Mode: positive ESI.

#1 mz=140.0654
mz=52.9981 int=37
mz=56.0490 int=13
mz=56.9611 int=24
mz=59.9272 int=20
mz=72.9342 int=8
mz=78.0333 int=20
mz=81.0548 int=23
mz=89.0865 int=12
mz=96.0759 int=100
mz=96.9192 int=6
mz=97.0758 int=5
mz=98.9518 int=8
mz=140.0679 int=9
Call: Neutral losses: CO2 to 96.0759. Elutes at 4 s.

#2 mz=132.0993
mz=58.0639 int=7 <C3H8N+>
mz=59.0724 int=5
mz=60.0788 int=3
mz=70.9400 int=3
mz=73.0279 int=10 <C3H5O2+>
mz=90.9016 int=1
mz=94.9549 int=1
mz=107.0489 int=6
mz=107.9459 int=2
mz=108.0566 int=1
mz=132.1014 int=100 <C6H14NO2+ precursor>
Call: C6H14NO2+; most likely C6H13NO2 as [M+H]+. No structure assigned. Confidence 0.81. Elutes at 6 s.

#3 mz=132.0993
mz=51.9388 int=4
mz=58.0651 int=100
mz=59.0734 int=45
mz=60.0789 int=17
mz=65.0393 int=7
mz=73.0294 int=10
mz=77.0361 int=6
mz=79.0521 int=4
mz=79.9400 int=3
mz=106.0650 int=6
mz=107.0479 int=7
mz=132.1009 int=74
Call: Fragments with one fitting formula: 58.0651 C3H8N+. Elutes at 8 s.

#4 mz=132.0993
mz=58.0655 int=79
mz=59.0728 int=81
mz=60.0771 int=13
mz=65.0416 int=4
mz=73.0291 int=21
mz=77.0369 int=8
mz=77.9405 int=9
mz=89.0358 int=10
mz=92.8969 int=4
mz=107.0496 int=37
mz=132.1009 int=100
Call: Fragments with one fitting formula: 58.0655 C3H8N+. Elutes at 10 s.

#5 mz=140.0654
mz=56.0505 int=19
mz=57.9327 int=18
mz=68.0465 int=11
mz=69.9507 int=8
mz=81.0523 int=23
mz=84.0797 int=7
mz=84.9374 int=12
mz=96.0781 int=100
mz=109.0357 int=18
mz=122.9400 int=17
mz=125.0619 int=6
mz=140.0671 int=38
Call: Fragments with one fitting formula: 84.0797 C5H10N+. Elutes at 10 s.

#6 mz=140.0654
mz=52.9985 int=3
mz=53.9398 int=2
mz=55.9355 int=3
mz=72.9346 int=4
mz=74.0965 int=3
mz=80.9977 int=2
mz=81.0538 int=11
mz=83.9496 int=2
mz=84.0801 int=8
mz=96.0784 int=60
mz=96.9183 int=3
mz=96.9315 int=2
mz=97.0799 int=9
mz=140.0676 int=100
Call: No confident match or formula. Elutes at 12 s.

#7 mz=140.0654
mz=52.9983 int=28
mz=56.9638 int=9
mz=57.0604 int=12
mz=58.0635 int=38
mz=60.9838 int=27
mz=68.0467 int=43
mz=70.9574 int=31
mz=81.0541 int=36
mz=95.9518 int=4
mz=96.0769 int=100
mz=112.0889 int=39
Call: Neutral losses: CO2 to 96.0769. Fragments with one fitting formula: 58.0635 C3H8N+. Elutes at 13 s.

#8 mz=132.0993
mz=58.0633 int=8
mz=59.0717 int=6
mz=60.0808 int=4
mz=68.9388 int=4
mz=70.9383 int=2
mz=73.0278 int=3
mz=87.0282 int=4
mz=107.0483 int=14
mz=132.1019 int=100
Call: C6H14NO2+; most likely C6H13NO2 as [M+H]+. No structure assigned. Elutes at 18 s.

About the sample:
Sample origin: Antarctic bacteria
Acquired on: Agilent QTOF
Project: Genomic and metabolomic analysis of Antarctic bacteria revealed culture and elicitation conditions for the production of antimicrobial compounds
Tags: Metabolome, Antarctic, Bacteria
Repository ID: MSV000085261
